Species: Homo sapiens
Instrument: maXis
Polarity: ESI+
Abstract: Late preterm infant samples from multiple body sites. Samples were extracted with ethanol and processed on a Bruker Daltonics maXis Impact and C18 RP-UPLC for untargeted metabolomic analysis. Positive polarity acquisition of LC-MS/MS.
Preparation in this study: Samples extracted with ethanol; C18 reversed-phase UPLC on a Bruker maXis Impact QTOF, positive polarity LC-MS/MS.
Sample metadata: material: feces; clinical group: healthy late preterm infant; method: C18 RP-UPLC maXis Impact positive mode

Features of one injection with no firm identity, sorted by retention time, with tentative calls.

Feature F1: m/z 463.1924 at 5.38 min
abundant:
463.192 [C22H32NaO9+ (precursor)]
less abundant:
347.109 [C16H20NaO7+]
low abundance:
105.034 [C7H5O+] 126.022 135.116 149.059 150.065 197.010 [C8H5O6+] 201.162 215.024 233.078 [C11H14NaO4+] 243.084 244.089 341.153 348.113 461.214 461.250 461.276
Annotation?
Likely formula C22H32O9 ([M+Na]+, ion C22H32NaO9+). (p = 0.72)

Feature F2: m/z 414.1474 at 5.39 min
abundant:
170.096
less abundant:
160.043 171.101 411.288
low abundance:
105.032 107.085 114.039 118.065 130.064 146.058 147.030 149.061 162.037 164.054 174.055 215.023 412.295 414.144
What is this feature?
Candidate ion formulas, none certain: C21H24N3O4S+ 0.42. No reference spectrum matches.

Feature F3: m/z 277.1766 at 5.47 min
abundant:
277.177
less abundant:
95.088 [C7H11+] 107.086 [C8H11+] 215.024
low abundance:
81.071 [C6H9+] 93.070 [C7H9+] 105.036 105.067 119.086 [C9H11+] 121.101 [C9H13+] 131.085 [C10H11+] 133.103 135.117 [C10H15+] 145.103 [C11H13+] 147.116 [C11H15+] 163.028 219.052 275.272
What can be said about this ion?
Ion formula probably C17H25O3+. A better scan would help confirm this. (p = 0.69)

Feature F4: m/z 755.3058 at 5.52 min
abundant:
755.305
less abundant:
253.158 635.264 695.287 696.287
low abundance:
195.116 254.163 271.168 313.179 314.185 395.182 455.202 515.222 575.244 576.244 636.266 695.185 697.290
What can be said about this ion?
Neutral losses: C2H4O2 to 695.287, C6H12O6 to 575.244. No confident formula. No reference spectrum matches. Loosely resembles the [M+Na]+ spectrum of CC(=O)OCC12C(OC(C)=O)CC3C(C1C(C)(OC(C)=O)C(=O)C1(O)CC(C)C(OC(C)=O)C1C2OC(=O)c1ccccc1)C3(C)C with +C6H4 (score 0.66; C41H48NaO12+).

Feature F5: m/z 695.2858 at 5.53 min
abundant:
635.264 [C30H44NaO13+] 695.286 [C32H48NaO15+ (precursor)]
less abundant:
253.157 575.241 [C28H40NaO11+] 636.264
low abundance:
169.103 [C13H13+] 195.115 235.146 254.161 313.178 337.102 351.217 371.203 395.178 409.160 455.194 515.221 [C26H36NaO9+] 637.271
Identity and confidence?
Ion formula probably C32H48NaO15+. (p = 0.58)

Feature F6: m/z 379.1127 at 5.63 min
abundant:
379.113 [C20H20NaO6+ (precursor)]
less abundant:
105.034 [C7H5O+] 149.059
low abundance:
161.134 [C12H17+] 197.010 [C8H5O6+] 215.019 377.231
What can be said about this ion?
Ion formula probably C20H20NaO6+. A better scan would help confirm this. (p = 0.70)

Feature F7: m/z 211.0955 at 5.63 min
abundant:
105.033 [C7H5O+ benzoyl] 149.059 [C9H9O2+ (*CCOC(=O)c1ccccc1)]
less abundant:
95.048 [C6H7O+]
low abundance:
77.037 [C6H5+ phenyl] 91.055 106.038 150.062
Annotation?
[M+H]+ of C11H14O4, probably 2-(2-Hydroxyethoxy)ethyl benzoate, O=C(OCCOCCO)c1ccccc1. Likely class: Benzene and substituted derivatives. (p = 0.75).
Candidates for C11H14O4 [M+H]+, with the chance of each: 2-(2-Hydroxyethoxy)ethyl benzoate, O=C(OCCOCCO)c1ccccc1, p=75%; none of these, p=25%

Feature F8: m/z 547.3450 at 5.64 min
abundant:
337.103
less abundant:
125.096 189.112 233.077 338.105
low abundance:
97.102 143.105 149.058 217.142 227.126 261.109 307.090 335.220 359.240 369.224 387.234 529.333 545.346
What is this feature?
Ion formula probably C28H51O10+. A better scan would help confirm this. Much of the strong signal is not assigned to this ion.
